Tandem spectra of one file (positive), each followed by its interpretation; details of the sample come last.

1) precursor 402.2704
87.044 13 C4H7O2+
89.060 63 C4H9O2+
101.060 37 C5H9O2+
109.065 4 C7H9O+
115.075 3
127.076 100 C7H11O2+
131.071 3
133.086 58
145.086 3
177.112 9
221.138 4
239.149 6 C10H23O6+
303.180 7 C15H27O6+
321.191 18 C15H29O7+
-> Ion formula probably C17H40NO9+. This ion alone may not settle the call. Eluted at 286 s.

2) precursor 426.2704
89.060 16 C4H9O2+
95.049 4
99.044 100 C5H7O2+
107.086 6 C8H11+
125.096 5 C8H13O+
133.086 13
135.081 6 C9H11O+
139.076 82 C8H11O2+
141.055 15 C7H9O3+
171.066 3
179.107 27 C11H15O2+
333.191 5 C16H29O7+
381.212 8 C17H33O9+
426.271 8 precursor
-> Ion formula probably C19H40NO9+. This ion alone may not settle the call. Eluted at 295 s.

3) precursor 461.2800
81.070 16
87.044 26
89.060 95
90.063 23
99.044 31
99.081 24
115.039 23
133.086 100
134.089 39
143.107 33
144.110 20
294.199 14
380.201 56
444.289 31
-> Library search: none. Candidate ion formulas, none certain: C21H41N4O5S+ (67% of fragment height). Low-mass fragments fit 143.107 C8H15O2+, 115.039 C5H7O3+, 99.081 C6H11O+, 99.044 C5H7O2+, 89.060 C4H9O2+, 87.044 C4H7O2+, 81.070 C6H9+. Often a marker: 89.060 (polyethylene glycol unit); isomers are possible. Eluted at 298 s.

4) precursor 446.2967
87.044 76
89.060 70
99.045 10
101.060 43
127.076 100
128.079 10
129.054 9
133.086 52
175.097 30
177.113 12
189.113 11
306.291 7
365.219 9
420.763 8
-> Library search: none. Formula: undetermined. Low-mass fragments fit 129.054 C6H9O3+, 127.076 C7H11O2+, 101.060 C5H9O2+, 99.045 C5H7O2+, 89.060 C4H9O2+, 87.044 C4H7O2+. Often a marker: 89.060 (polyethylene glycol unit); isomers are possible. Eluted at 301 s.

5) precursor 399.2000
99.044 1 C5H7O2+
173.079 4 C6H14NaO4+
337.199 3 C17H30NaO5+
341.157 16 C15H26NaO7+
355.209 1 C17H32NaO6+
381.189 19 C18H30NaO7+
399.199 100 precursor
-> C18H32NaO8+; most likely C18H32O8 as [M+Na]+. No structure assigned. Eluted at 301 s.

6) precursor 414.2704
87.044 14 C4H7O2+
89.060 22 C4H9O2+
99.044 6 C5H7O2+
103.039 9 C4H7O3+
115.076 9 C6H11O2+
117.055 100 C5H9O3+
127.076 82 C7H11O2+
131.071 6 C6H11O3+
133.086 21
157.086 13 C8H13O3+
223.118 10 C9H19O6+
275.149 6
303.143 5
379.197 14
-> Ion formula probably C18H40NO9+. Eluted at 303 s.

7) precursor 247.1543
85.065 13 C5H9O+
87.044 18 C4H7O2+
89.060 17 C4H9O2+
115.076 100 C6H11O2+
124.087 4
129.091 7 C7H13O2+
133.086 10
141.091 4
159.102 3
-> C12H23O5+; most likely C12H22O5 as [M+H]+. No structure assigned. Eluted at 305 s.

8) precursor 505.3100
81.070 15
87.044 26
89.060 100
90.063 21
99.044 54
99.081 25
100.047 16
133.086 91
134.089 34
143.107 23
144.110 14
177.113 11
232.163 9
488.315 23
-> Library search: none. Formula: undetermined. Low-mass fragments fit 143.107 C8H15O2+, 99.081 C6H11O+, 99.044 C5H7O2+, 89.060 C4H9O2+, 87.044 C4H7O2+, 81.070 C6H9+. Often a marker: 89.060 (polyethylene glycol unit); isomers are possible. Eluted at 308 s.

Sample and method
Source given for the study: environmental samples
MS platform: Q Exactive
Preparation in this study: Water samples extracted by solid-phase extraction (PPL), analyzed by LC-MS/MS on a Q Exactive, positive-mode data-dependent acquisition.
Sample metadata: setting: coral reef, Moorea; extract: solid-phase extraction (PPL); material: reef seawater dissolved organic matter (PPL extract)
Title: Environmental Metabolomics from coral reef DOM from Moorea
